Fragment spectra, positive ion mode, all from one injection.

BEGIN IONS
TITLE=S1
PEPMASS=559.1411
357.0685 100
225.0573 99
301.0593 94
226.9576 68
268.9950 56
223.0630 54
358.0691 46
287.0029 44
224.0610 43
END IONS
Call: Reads as siloxane background ion. A better scan would help confirm this. Estimated probability 0.91. Elutes at 42.1 min.

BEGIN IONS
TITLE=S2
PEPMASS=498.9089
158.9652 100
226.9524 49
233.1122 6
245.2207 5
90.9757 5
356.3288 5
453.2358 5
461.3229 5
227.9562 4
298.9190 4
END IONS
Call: Reads as inorganic or metal-containing ion. Estimated probability 0.80. Elutes at 41.9 min.

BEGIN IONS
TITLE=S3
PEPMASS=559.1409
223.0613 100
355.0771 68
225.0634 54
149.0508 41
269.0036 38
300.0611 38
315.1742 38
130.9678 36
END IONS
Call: Reads as siloxane background ion. A better scan would help confirm this. Estimated probability 0.92. Elutes at 42.0 min.

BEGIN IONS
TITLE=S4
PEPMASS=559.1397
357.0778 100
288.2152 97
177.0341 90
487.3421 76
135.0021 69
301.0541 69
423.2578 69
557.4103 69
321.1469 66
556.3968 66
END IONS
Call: Reads as siloxane background ion. A better scan would help confirm this. Estimated probability 0.88. Elutes at 41.9 min.

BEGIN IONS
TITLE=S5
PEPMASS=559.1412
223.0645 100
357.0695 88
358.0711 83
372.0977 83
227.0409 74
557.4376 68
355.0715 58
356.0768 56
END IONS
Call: Reads as siloxane background ion. A better scan would help confirm this. Estimated probability 0.85. Elutes at 42.1 min.

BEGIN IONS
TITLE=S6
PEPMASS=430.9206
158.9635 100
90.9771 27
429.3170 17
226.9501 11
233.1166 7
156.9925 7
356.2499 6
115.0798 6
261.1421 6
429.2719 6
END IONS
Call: Reads as inorganic or metal-containing ion. Estimated probability 0.80. Elutes at 41.9 min.

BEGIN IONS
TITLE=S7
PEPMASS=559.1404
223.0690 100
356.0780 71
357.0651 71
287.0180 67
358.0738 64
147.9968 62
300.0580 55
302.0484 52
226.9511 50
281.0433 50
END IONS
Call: Reads as siloxane background ion. A better scan would help confirm this. Estimated probability 0.87. Elutes at 42.0 min.

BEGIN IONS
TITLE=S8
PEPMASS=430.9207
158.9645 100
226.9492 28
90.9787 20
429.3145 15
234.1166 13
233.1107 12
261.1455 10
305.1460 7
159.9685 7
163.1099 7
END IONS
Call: Reads as inorganic or metal-containing ion. Estimated probability 0.80. Elutes at 41.8 min.

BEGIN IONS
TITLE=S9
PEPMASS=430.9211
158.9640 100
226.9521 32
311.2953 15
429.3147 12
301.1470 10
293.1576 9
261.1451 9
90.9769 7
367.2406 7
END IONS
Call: Reads as inorganic or metal-containing ion. A better scan would help confirm this. Estimated probability 0.77. Elutes at 42.0 min.

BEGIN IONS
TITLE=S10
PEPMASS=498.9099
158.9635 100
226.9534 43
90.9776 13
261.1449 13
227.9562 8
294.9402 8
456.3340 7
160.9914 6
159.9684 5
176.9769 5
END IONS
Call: Reads as inorganic or metal-containing ion. Estimated probability 0.80. Elutes at 41.8 min.

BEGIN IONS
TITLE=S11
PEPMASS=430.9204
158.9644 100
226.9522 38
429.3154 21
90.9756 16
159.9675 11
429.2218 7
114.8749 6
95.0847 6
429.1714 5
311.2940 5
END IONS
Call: Reads as inorganic or metal-containing ion. Estimated probability 0.80. Elutes at 42.1 min.

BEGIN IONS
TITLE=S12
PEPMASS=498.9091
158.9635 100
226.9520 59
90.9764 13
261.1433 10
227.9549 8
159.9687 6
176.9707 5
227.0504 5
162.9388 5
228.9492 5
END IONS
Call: Reads as inorganic or metal-containing ion. Estimated probability 0.80. Elutes at 41.8 min.

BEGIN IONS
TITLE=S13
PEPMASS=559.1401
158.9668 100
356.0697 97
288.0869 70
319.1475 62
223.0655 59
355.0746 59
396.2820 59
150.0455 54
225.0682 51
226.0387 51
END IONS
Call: Reads as siloxane background ion. A better scan would help confirm this. Estimated probability 0.87. Elutes at 41.9 min.

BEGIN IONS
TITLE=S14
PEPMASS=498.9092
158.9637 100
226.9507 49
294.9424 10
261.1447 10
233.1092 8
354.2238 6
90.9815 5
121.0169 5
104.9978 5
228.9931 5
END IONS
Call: Reads as inorganic or metal-containing ion. Estimated probability 0.80. Elutes at 41.8 min.

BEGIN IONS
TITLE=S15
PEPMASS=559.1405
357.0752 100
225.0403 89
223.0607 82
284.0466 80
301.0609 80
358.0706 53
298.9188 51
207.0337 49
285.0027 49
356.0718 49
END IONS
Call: Reads as siloxane background ion. A better scan would help confirm this. Estimated probability 0.90. Elutes at 42.0 min.

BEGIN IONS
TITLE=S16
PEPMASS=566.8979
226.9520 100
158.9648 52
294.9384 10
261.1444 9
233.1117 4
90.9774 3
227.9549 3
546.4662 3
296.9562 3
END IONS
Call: Reads as inorganic or metal-containing ion. Estimated probability 0.80. Elutes at 41.8 min.

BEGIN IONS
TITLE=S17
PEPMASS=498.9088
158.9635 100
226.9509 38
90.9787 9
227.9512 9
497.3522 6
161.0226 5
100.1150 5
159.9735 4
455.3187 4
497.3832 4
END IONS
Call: Reads as inorganic or metal-containing ion. Estimated probability 0.80. Elutes at 42.0 min.

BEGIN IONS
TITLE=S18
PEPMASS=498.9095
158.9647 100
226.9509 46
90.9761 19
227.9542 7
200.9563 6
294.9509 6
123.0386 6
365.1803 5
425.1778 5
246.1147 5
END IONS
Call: Reads as inorganic or metal-containing ion. Estimated probability 0.80. Elutes at 42.1 min.

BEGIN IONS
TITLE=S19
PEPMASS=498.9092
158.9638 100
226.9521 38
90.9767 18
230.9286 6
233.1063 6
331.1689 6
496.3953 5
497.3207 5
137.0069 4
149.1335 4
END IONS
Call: Reads as inorganic or metal-containing ion. Estimated probability 0.80. Elutes at 41.9 min.

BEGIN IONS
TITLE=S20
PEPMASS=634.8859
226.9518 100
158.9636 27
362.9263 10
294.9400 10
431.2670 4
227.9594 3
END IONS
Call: Reads as inorganic or metal-containing ion. Estimated probability 0.80. Elutes at 41.8 min.

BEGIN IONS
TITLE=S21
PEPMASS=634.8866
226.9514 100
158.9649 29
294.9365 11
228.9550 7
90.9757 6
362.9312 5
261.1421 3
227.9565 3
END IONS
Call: Reads as inorganic or metal-containing ion. Estimated probability 0.80. Elutes at 41.9 min.

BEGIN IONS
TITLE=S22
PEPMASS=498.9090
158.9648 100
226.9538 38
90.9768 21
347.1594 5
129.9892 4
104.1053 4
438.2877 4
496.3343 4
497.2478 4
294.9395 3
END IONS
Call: Reads as inorganic or metal-containing ion. Estimated probability 0.80. Elutes at 41.8 min.

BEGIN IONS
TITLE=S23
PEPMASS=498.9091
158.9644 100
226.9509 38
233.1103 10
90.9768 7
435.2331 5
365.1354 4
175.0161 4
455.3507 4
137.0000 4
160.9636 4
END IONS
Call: Reads as inorganic or metal-containing ion. Estimated probability 0.80. Elutes at 41.9 min.

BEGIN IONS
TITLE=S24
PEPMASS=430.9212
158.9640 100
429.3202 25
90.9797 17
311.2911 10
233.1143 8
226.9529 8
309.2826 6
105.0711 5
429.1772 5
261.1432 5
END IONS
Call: Reads as inorganic or metal-containing ion. Estimated probability 0.80. Elutes at 41.9 min.

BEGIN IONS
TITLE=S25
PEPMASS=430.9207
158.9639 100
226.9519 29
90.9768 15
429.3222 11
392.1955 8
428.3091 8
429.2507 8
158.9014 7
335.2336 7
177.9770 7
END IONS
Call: Reads as inorganic or metal-containing ion. Estimated probability 0.80. Elutes at 42.1 min.

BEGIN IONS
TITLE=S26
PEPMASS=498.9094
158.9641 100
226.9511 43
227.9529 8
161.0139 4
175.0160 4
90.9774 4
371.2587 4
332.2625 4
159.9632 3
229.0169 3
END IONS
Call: Reads as inorganic or metal-containing ion. Estimated probability 0.80. Elutes at 42.0 min.

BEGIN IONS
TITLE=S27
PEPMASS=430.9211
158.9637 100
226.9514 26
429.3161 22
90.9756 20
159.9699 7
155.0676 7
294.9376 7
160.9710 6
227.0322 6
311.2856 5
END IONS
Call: Reads as inorganic or metal-containing ion. Estimated probability 0.80. Elutes at 42.0 min.

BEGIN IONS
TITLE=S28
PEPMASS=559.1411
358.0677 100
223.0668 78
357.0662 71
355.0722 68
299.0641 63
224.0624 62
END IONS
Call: Reads as siloxane background ion. A better scan would help confirm this. Estimated probability 0.88. Elutes at 42.1 min.

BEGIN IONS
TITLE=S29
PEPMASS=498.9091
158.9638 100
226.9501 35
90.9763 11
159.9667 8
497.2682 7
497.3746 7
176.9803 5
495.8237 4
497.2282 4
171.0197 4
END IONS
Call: Reads as inorganic or metal-containing ion. Estimated probability 0.80. Elutes at 42.0 min.

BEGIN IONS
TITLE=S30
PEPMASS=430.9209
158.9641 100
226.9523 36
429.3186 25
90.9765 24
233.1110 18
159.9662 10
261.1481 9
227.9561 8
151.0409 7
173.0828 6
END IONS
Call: Reads as inorganic or metal-containing ion. Estimated probability 0.80. Elutes at 41.9 min.

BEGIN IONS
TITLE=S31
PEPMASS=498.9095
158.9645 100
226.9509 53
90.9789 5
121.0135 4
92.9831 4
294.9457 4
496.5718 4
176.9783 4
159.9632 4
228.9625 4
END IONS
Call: Reads as inorganic or metal-containing ion. Estimated probability 0.80. Elutes at 42.1 min.

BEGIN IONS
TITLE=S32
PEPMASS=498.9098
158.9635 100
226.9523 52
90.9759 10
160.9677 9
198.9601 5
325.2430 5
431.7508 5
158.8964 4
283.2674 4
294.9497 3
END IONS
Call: Reads as inorganic or metal-containing ion. Estimated probability 0.80. Elutes at 42.1 min.

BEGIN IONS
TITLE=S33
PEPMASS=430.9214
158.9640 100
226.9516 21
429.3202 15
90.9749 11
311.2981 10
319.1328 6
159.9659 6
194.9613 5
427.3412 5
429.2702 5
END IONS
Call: Reads as inorganic or metal-containing ion. Estimated probability 0.80. Elutes at 42.1 min.

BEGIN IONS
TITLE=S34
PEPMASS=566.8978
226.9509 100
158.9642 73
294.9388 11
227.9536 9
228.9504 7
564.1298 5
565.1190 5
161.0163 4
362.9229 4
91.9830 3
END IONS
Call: Reads as inorganic or metal-containing ion. Estimated probability 0.80. Elutes at 42.1 min.

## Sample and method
Sample origin: Pseudomonas aeruginosa
Acquired on: maXis
Preparation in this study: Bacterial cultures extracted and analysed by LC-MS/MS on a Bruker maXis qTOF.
Sample: genotype: phzF2 transposon insertion mutant; strain: PAO1 phzF2 transposon mutant
Dataset: Paeruginosa PAO1 - PhzF2 metabolomics
Accession: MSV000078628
